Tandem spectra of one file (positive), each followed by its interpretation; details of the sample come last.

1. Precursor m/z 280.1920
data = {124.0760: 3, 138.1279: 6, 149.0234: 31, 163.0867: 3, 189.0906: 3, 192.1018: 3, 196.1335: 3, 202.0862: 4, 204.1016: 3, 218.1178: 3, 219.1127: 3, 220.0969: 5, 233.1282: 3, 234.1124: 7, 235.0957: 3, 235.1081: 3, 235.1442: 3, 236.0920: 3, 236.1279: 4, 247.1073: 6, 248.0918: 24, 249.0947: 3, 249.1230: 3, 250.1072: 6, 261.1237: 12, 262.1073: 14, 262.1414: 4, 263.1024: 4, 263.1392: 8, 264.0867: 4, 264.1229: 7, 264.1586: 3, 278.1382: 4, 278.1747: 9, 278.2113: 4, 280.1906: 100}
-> Ion formula probably C16H26NO3+. Eluted at 197 s.

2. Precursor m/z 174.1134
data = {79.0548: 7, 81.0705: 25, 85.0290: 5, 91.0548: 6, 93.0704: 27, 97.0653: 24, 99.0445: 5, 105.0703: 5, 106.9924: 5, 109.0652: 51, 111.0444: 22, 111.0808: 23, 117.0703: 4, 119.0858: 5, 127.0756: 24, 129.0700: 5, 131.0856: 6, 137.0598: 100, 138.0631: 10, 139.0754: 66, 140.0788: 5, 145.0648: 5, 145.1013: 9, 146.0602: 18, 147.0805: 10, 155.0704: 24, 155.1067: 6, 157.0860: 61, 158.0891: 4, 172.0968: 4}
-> Likely formula C8H12O3 ([M+NH4]+, ion C8H16NO3+). Eluted at 198 s.
Peak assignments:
  79.0548 = C6H7+ (C2H9NO3 lost)
  81.0705 = C6H9+ (C2H7NO3 lost)
  85.0290 = C4H5O2+ (C4H11NO lost)
  91.0548 = C7H7+ (CH9NO3 lost)
  93.0704 = C7H9+ (CH7NO3 lost)
  97.0653 = C6H9O+ (C2H7NO2 lost)
  99.0445 = C5H7O2+ (C3H9NO lost)
  109.0652 = C7H9O+ (CH7NO2 lost)
  111.0444 = C6H7O2+ (C2H9NO lost)
  111.0808 = C7H11O+ (CH5NO2 lost)
  127.0756 = C7H11O2+ (CH5NO lost)
  139.0754 = C8H11O2+ (H2O + NH3 lost)
  157.0860 = C8H13O3+ (NH3 lost)

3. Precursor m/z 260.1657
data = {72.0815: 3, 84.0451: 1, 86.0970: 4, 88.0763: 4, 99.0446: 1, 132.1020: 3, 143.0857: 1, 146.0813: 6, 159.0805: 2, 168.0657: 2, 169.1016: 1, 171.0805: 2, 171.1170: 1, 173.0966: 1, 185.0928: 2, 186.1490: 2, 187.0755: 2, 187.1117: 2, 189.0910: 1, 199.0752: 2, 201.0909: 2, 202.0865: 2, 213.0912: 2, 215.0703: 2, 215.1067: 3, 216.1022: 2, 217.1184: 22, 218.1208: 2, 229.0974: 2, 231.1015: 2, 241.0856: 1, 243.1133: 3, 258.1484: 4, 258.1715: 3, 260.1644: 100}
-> Ion formula probably C16H22NO2+. Eluted at 198 s.

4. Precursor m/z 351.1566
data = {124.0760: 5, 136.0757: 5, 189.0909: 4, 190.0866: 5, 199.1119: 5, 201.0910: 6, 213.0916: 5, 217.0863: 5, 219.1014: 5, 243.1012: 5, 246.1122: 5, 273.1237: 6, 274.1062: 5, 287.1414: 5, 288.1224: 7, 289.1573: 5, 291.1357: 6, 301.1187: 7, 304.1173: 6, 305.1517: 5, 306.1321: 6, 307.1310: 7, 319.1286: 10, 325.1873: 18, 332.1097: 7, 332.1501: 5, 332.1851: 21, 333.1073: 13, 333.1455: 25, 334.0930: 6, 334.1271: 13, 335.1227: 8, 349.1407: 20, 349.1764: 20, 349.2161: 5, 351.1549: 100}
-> Ion formula probably C17H23N2O6+. Eluted at 198 s.
Peak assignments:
  124.0760 = C7H10NO+
  136.0757 = C8H10NO+
  189.0909 = C12H13O2+
  190.0866 = C11H12NO2+
  199.1119 = C14H15O+
  201.0910 = C13H13O2+
  213.0916 = C14H13O2+
  217.0863 = C13H13O3+
  219.1014 = C13H15O3+
  243.1012 = C15H15O3+
  246.1122 = C14H16NO3+
  273.1237 = C15H17N2O3+ (C2H6O3 lost)
  288.1224 = C16H18NO4+ (CH5NO2 lost)
  291.1357 = C15H19N2O4+ (C2H4O2 lost)
  301.1187 = C16H17N2O4+ (CH6O2 lost)
  304.1173 = C16H18NO5+ (CH5NO lost)
  305.1517 = C16H21N2O4+ (CH2O2 lost)
  307.1310 = C15H19N2O5+ (C2H4O lost)
  319.1286 = C16H19N2O5+ (CH4O lost)
  333.1455 = C17H21N2O5+ (H2O lost)
  335.1227 = C16H19N2O6+ (CH4 lost)
  351.1549 = C17H23N2O6+ (precursor)

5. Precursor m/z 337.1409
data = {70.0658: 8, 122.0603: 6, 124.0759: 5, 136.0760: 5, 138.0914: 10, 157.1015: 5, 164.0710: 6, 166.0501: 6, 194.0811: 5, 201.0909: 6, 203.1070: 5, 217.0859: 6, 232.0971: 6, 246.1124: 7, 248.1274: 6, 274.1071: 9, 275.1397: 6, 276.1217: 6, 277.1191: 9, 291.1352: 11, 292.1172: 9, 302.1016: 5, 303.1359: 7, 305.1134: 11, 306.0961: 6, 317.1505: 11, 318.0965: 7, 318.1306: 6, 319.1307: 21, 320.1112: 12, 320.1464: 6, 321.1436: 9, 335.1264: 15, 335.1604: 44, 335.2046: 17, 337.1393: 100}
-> Ion formula probably C16H21N2O6+. Eluted at 198 s.
Peak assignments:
  70.0658 = C4H8N+
  122.0603 = C7H8NO+
  124.0759 = C7H10NO+
  136.0760 = C8H10NO+
  138.0914 = C8H12NO+
  157.1015 = C12H13+
  164.0710 = C9H10NO2+
  166.0501 = C8H8NO3+
  194.0811 = C10H12NO3+
  201.0909 = C13H13O2+
  203.1070 = C13H15O2+
  217.0859 = C13H13O3+
  232.0971 = C13H14NO3+
  246.1124 = C14H16NO3+ (C2H5NO3 lost)
  248.1274 = C14H18NO3+ (C2H3NO3 lost)
  274.1071 = C15H16NO4+ (CH5NO2 lost)
  275.1397 = C15H19N2O3+ (CH2O3 lost)
  277.1191 = C14H17N2O4+ (C2H4O2 lost)
  291.1352 = C15H19N2O4+ (CH2O2 lost)
  292.1172 = C15H18NO5+ (CH3NO lost)
  302.1016 = C16H16NO5+ (H2O + NH3 lost)
  305.1134 = C15H17N2O5+ (CH4O lost)
  319.1307 = C16H19N2O5+ (H2O lost)
  337.1393 = C16H21N2O6+ (precursor)

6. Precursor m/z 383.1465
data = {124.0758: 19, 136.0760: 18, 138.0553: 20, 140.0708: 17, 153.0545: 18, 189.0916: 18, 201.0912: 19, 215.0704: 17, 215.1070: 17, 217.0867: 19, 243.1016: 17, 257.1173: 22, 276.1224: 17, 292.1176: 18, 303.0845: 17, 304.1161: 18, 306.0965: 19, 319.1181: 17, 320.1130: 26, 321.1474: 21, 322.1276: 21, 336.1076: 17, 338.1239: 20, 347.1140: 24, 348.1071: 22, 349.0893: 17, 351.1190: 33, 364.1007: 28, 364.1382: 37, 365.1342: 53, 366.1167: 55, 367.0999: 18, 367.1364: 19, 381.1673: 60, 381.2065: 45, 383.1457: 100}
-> Ion formula probably C17H23N2O8+. This scan alone may not settle the call. Eluted at 199 s.
Peak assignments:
  124.0758 = C7H10NO+
  136.0760 = C8H10NO+
  138.0553 = C7H8NO2+
  140.0708 = C7H10NO2+
  153.0545 = C8H9O3+
  189.0916 = C12H13O2+
  201.0912 = C13H13O2+
  215.0704 = C13H11O3+
  215.1070 = C14H15O2+
  217.0867 = C13H13O3+
  243.1016 = C15H15O3+
  257.1173 = C16H17O3+
  276.1224 = C15H18NO4+
  292.1176 = C15H18NO5+ (C2H5NO3 lost)
  303.0845 = C11H15N2O8+ (C6H8 lost)
  304.1161 = C13H20O8+•
  306.0965 = C15H16NO6+ (C2H7NO2 lost)
  320.1130 = C16H18NO6+ (CH5NO2 lost)
  322.1276 = C16H20NO6+ (CH3NO2 lost)
  336.1076 = C16H18NO7+ (CH5NO lost)
  338.1239 = C16H20NO7+ (CH3NO lost)
  348.1071 = C17H18NO7+ (H2O + NH3 lost)
  351.1190 = C16H19N2O7+ (CH4O lost)
  365.1342 = C17H21N2O7+ (H2O lost)
  383.1457 = C17H23N2O8+ (precursor)

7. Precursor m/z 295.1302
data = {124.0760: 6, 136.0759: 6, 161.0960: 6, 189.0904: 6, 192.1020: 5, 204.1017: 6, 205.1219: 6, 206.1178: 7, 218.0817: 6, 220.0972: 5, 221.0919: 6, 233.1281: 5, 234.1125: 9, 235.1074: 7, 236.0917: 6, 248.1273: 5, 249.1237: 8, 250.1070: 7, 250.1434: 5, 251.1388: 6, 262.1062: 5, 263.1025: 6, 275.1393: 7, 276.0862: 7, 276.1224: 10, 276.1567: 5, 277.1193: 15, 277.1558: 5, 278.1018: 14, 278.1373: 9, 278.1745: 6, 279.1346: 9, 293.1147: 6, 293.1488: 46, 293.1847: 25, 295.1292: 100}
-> Likely formula C14H18N2O5 ([M+H]+, ion C14H19N2O5+). Eluted at 199 s.
Peak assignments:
  124.0760 = C7H10NO+
  136.0759 = C8H10NO+
  161.0960 = C11H13O+
  189.0904 = C12H13O2+
  192.1020 = C11H14NO2+
  204.1017 = C12H14NO2+ (C2H5NO3 lost)
  205.1219 = C13H17O2+ (CH2N2O3 lost)
  206.1178 = C12H16NO2+ (C2H3NO3 lost)
  218.0817 = C12H12NO3+ (C2H7NO2 lost)
  220.0972 = C12H14NO3+ (C2H5NO2 lost)
  221.0919 = C11H13N2O3+ (C3H6O2 lost)
  233.1281 = C13H17N2O2+ (CH2O3 lost)
  234.1125 = C13H16NO3+ (CH3NO2 lost)
  235.1074 = C12H15N2O3+ (C2H4O2 lost)
  236.0917 = C12H14NO4+ (C2H5NO lost)
  249.1237 = C13H17N2O3+ (CH2O2 lost)
  250.1070 = C13H16NO4+ (CH3NO lost)
  251.1388 = C13H19N2O3+ (CO2 lost)
  263.1025 = C13H15N2O4+ (CH4O lost)
  277.1193 = C14H17N2O4+ (H2O lost)
  278.1018 = C14H16NO5+ (NH3 lost)
  295.1292 = C14H19N2O5+ (precursor)

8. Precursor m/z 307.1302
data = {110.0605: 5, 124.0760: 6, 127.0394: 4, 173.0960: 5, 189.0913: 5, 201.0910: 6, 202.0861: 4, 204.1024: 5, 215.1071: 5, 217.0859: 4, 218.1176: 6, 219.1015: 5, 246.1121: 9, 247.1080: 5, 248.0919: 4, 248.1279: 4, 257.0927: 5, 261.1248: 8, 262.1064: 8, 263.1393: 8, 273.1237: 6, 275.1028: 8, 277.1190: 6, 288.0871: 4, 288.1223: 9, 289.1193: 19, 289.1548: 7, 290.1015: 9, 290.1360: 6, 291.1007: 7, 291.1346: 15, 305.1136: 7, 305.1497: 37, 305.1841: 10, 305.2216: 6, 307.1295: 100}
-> Ion formula probably C15H19N2O5+. Eluted at 200 s.
Peak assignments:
  110.0605 = C6H8NO+
  124.0760 = C7H10NO+
  127.0394 = C6H7O3+
  173.0960 = C12H13O+
  189.0913 = C12H13O2+
  201.0910 = C13H13O2+
  202.0861 = C12H12NO2+
  204.1024 = C12H14NO2+
  215.1071 = C14H15O2+ (CH4N2O3 lost)
  217.0859 = C13H13O3+ (C2H6N2O2 lost)
  218.1176 = C13H16NO2+ (C2H3NO3 lost)
  219.1015 = C13H15O3+ (C2H4N2O2 lost)
  246.1121 = C14H16NO3+ (CH3NO2 lost)
  247.1080 = C13H15N2O3+ (C2H4O2 lost)
  248.0919 = C13H14NO4+ (C2H5NO lost)
  248.1279 = C14H18NO3+ (CHNO2 lost)
  257.0927 = C14H13N2O3+ (CH6O2 lost)
  261.1248 = C14H17N2O3+ (CH2O2 lost)
  262.1064 = C14H16NO4+ (CH3NO lost)
  263.1393 = C14H19N2O3+ (CO2 lost)
  275.1028 = C14H15N2O4+ (CH4O lost)
  277.1190 = C14H17N2O4+ (CH2O lost)
  289.1193 = C15H17N2O4+ (H2O lost)
  290.1015 = C15H16NO5+ (NH3 lost)
  307.1295 = C15H19N2O5+ (precursor)

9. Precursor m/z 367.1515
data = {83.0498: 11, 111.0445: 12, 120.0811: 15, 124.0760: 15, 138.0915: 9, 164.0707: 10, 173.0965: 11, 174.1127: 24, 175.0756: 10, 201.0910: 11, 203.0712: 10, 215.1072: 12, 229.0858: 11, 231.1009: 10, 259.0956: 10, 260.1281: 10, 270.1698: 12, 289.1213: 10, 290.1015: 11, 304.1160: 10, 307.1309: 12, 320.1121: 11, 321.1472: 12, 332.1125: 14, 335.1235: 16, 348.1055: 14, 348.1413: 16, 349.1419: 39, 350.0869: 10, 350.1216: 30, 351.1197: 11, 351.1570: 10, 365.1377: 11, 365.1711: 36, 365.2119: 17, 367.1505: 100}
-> Ion formula probably C17H23N2O7+. This scan alone may not settle the call. Eluted at 200 s.
Peak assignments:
  83.0498 = C5H7O+
  111.0445 = C6H7O2+
  120.0811 = C8H10N+
  124.0760 = C7H10NO+
  138.0915 = C8H12NO+
  164.0707 = C9H10NO2+
  173.0965 = C12H13O+
  174.1127 = C8H16NO3+
  175.0756 = C11H11O2+
  201.0910 = C13H13O2+
  203.0712 = C12H11O3+
  215.1072 = C14H15O2+
  229.0858 = C14H13O3+
  231.1009 = C14H15O3+
  259.0956 = C15H15O4+
  260.1281 = C15H18NO3+
  290.1015 = C15H16NO5+ (C2H7NO2 lost)
  307.1309 = C15H19N2O5+ (C2H4O2 lost)
  320.1121 = C16H18NO6+ (CH5NO lost)
  332.1125 = C17H18NO6+ (H2O + NH3 lost)
  335.1235 = C16H19N2O6+ (CH4O lost)
  349.1419 = C17H21N2O6+ (H2O lost)
  351.1197 = C16H19N2O7+ (CH4 lost)
  367.1505 = C17H23N2O7+ (precursor)

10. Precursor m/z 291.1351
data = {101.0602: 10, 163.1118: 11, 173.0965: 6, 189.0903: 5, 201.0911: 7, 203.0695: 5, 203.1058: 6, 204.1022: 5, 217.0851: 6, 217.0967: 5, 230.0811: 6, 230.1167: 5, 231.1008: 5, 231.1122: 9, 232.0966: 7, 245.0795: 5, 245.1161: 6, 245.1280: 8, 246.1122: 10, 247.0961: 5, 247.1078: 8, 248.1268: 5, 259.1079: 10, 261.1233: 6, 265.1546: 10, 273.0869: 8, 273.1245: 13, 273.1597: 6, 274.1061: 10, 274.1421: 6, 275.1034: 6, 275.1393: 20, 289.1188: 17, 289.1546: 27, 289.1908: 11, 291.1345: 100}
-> Composition C15H19N2O4+; not identified further. This scan alone may not settle the call. Eluted at 200 s.
Peak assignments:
  101.0602 = C5H9O2+
  163.1118 = C11H15O+
  173.0965 = C12H13O+
  189.0903 = C12H13O2+
  201.0911 = C13H13O2+ (C2H6N2O2 lost)
  203.0695 = C12H11O3+ (C3H8N2O lost)
  204.1022 = C12H14NO2+ (C3H5NO2 lost)
  217.0851 = C13H13O3+ (C2H6N2O lost)
  217.0967 = C12H13N2O2+ (C3H6O2 lost)
  230.0811 = C13H12NO3+ (C2H7NO lost)
  230.1167 = C14H16NO2+ (CH3NO2 lost)
  231.1008 = C14H15O3+ (CH4N2O lost)
  231.1122 = C13H15N2O2+ (C2H4O2 lost)
  232.0966 = C13H14NO3+ (C2H5NO lost)
  245.1280 = C14H17N2O2+ (CH2O2 lost)
  246.1122 = C14H16NO3+ (CH3NO lost)
  247.0961 = C14H15O4+ (CH4N2 lost)
  247.1078 = C13H15N2O3+ (C2H4O lost)
  259.1079 = C14H15N2O3+ (CH4O lost)
  261.1233 = C14H17N2O3+ (CH2O lost)
  273.1245 = C15H17N2O3+ (H2O lost)
  275.1034 = C14H15N2O4+ (CH4 lost)
  291.1345 = C15H19N2O4+ (precursor)

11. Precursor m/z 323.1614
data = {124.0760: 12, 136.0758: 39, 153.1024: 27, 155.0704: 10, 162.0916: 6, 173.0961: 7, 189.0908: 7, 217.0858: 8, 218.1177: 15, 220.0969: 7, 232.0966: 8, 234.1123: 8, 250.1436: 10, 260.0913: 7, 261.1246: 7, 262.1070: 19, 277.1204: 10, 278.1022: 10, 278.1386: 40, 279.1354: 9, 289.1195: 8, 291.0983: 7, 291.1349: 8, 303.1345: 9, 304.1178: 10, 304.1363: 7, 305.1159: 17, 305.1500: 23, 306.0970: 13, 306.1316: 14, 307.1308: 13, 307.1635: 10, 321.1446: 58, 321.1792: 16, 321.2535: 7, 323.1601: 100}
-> Composition C16H23N2O5+; not identified further. This scan alone may not settle the call. Eluted at 201 s.
Peak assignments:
  124.0760 = C7H10NO+
  136.0758 = C8H10NO+
  153.1024 = C8H13N2O+
  155.0704 = C8H11O3+
  162.0916 = C10H12NO+
  173.0961 = C12H13O+
  189.0908 = C12H13O2+
  217.0858 = C13H13O3+
  218.1177 = C13H16NO2+
  220.0969 = C12H14NO3+
  232.0966 = C13H14NO3+ (C3H9NO2 lost)
  234.1123 = C13H16NO3+ (C3H7NO2 lost)
  250.1436 = C14H20NO3+ (C2H3NO2 lost)
  260.0913 = C14H14NO4+ (C2H9NO lost)
  261.1246 = C14H17N2O3+ (C2H6O2 lost)
  262.1070 = C14H16NO4+ (C2H7NO lost)
  277.1204 = C14H17N2O4+ (C2H6O lost)
  278.1022 = C14H16NO5+ (C2H7N lost)
  278.1386 = C15H20NO4+ (CH3NO lost)
  279.1354 = C14H19N2O4+ (C2H4O lost)
  289.1195 = C15H17N2O4+ (CH6O lost)
  291.1349 = C15H19N2O4+ (CH4O lost)
  305.1500 = C16H21N2O4+ (H2O lost)
  307.1308 = C15H19N2O5+ (CH4 lost)
  323.1601 = C16H23N2O5+ (precursor)

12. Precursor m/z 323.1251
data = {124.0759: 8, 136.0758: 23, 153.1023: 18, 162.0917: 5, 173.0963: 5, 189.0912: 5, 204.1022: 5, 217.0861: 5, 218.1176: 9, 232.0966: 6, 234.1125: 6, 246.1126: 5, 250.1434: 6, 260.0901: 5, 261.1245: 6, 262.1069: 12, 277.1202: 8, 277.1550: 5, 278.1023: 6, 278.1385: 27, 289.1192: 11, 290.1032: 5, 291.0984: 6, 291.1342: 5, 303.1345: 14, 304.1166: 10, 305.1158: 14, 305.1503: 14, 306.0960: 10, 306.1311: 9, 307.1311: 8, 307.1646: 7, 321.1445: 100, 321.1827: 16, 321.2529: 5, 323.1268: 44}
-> Ion formula probably C15H19N2O6+. This scan alone may not settle the call. Eluted at 201 s.

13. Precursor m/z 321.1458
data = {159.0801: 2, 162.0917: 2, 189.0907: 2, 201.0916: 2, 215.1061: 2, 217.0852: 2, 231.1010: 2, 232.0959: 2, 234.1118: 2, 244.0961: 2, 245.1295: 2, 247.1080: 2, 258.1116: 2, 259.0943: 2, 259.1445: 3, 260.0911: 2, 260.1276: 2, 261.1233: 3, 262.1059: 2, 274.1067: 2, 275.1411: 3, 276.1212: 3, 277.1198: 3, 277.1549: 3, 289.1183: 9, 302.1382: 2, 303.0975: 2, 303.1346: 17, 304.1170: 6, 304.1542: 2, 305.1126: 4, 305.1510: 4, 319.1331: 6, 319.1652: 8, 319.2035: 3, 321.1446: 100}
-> Ion formula probably C16H21N2O5+. Eluted at 202 s.
Peak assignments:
  159.0801 = C11H11O+
  162.0917 = C10H12NO+
  189.0907 = C12H13O2+
  201.0916 = C13H13O2+
  215.1061 = C14H15O2+
  217.0852 = C13H13O3+
  231.1010 = C14H15O3+ (C2H6N2O2 lost)
  234.1118 = C13H16NO3+ (C3H5NO2 lost)
  244.0961 = C14H14NO3+ (C2H7NO2 lost)
  245.1295 = C14H17N2O2+ (C2H4O3 lost)
  247.1080 = C13H15N2O3+ (C3H6O2 lost)
  258.1116 = C15H16NO3+ (CH5NO2 lost)
  259.1445 = C15H19N2O2+ (CH2O3 lost)
  260.0911 = C14H14NO4+ (C2H7NO lost)
  260.1276 = C15H18NO3+ (CH3NO2 lost)
  261.1233 = C14H17N2O3+ (C2H4O2 lost)
  274.1067 = C15H16NO4+ (CH5NO lost)
  275.1411 = C15H19N2O3+ (CH2O2 lost)
  277.1198 = C14H17N2O4+ (C2H4O lost)
  277.1549 = C15H21N2O3+ (CO2 lost)
  289.1183 = C15H17N2O4+ (CH4O lost)
  303.1346 = C16H19N2O4+ (H2O lost)
  304.1170 = C16H18NO5+ (NH3 lost)
  305.1126 = C15H17N2O5+ (CH4 lost)
  321.1446 = C16H21N2O5+ (precursor)

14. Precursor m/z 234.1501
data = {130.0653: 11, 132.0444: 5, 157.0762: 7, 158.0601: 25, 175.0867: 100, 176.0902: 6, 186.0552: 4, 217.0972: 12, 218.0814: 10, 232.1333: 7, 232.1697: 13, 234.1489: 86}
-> Ion formula probably C14H20NO2+. This scan alone may not settle the call. Much of the strong signal is not assigned to this ion. Eluted at 202 s.

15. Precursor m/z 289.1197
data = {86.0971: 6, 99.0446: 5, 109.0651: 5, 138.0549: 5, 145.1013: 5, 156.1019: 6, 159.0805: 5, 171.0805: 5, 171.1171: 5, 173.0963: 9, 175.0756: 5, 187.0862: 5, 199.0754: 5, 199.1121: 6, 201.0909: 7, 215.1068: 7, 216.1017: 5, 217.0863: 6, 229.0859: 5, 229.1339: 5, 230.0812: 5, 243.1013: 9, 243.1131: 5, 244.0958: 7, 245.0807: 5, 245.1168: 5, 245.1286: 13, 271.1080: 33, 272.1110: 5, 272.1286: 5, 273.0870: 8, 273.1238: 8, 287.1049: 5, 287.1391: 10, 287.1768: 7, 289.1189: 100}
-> Tentatively Apaziquone, Cn1c(C=CCO)c(CO)c2c1C(=O)C=C(N1CC1)C2=O or a related isomer (C15H16N2O4, [M+H]+). Eluted at 202 s.
Possible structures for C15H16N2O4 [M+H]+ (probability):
  Apaziquone, Cn1c(C=CCO)c(CO)c2c1C(=O)C=C(N1CC1)C2=O (0.40)
  other (0.60)
Peak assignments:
  86.0971 = C5H12N+
  99.0446 = C5H7O2+
  109.0651 = C7H9O+
  138.0549 = C7H8NO2+
  145.1013 = C11H13+
  159.0805 = C11H11O+
  171.0805 = C12H11O+
  171.1171 = C13H15+
  173.0963 = C12H13O+
  175.0756 = C11H11O2+
  187.0862 = C11H11N2O+
  199.0754 = C13H11O2+ (C2H6N2O2 lost)
  199.1121 = C14H15O+ (CH2N2O3 lost)
  201.0909 = C13H13O2+ (C2H4N2O2 lost)
  215.1068 = C14H15O2+ (CH2N2O2 lost)
  216.1017 = C13H14NO2+ (C2H3NO2 lost)
  217.0863 = C13H13O3+ (C2H4N2O lost)
  229.0859 = C14H13O3+ (CH4N2O lost)
  230.0812 = C13H12NO3+ (C2H5NO lost)
  243.1131 = C14H15N2O2+ (CH2O2 lost)
  245.0807 = C14H13O4+ (CH4N2 lost)
  245.1286 = C14H17N2O2+ (CO2 lost)
  271.1080 = C15H15N2O3+ (H2O lost)
  273.0870 = C14H13N2O4+ (CH4 lost)
  289.1189 = C15H17N2O4+ (precursor)

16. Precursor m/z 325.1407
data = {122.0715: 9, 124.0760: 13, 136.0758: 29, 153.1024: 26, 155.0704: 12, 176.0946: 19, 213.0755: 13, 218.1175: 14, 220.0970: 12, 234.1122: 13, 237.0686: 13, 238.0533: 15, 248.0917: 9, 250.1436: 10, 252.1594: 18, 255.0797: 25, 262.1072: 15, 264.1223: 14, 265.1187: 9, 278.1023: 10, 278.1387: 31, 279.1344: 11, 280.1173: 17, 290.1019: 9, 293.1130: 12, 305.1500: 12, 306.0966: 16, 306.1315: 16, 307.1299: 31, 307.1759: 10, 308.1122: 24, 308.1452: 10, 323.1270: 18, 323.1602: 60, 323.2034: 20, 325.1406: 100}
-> Ion formula probably C15H21N2O6+. Eluted at 203 s.
Peak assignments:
  124.0760 = C7H10NO+
  136.0758 = C8H10NO+
  153.1024 = C8H13N2O+
  155.0704 = C8H11O3+
  176.0946 = C10H12N2O+•
  213.0755 = C10H13O5+
  218.1175 = C13H16NO2+
  220.0970 = C12H14NO3+
  234.1122 = C13H16NO3+ (C2H5NO3 lost)
  248.0917 = C13H14NO4+ (C2H7NO2 lost)
  250.1436 = C14H20NO3+ (CHNO3 lost)
  262.1072 = C14H16NO4+ (CH5NO2 lost)
  264.1223 = C14H18NO4+ (CH3NO2 lost)
  265.1187 = C13H17N2O4+ (C2H4O2 lost)
  278.1023 = C14H16NO5+ (CH5NO lost)
  279.1344 = C14H19N2O4+ (CH2O2 lost)
  280.1173 = C14H18NO5+ (CH3NO lost)
  290.1019 = C15H16NO5+ (H2O + NH3 lost)
  293.1130 = C14H17N2O5+ (CH4O lost)
  307.1299 = C15H19N2O5+ (H2O lost)
  308.1122 = C15H18NO6+ (NH3 lost)
  325.1406 = C15H21N2O6+ (precursor)

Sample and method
Listed for the study as a whole: Synechococcus, environmental samples
Mass spectrometer: Q Exactive HF-X
Preparation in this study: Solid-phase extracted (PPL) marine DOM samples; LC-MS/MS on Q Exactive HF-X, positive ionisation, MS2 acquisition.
Method: positive mode, MS2, Q Exactive HF-X
Dataset: DOM Interlab-LCMS 2021 - lab 18
Keywords: DOM, Interlab LCMS
MassIVE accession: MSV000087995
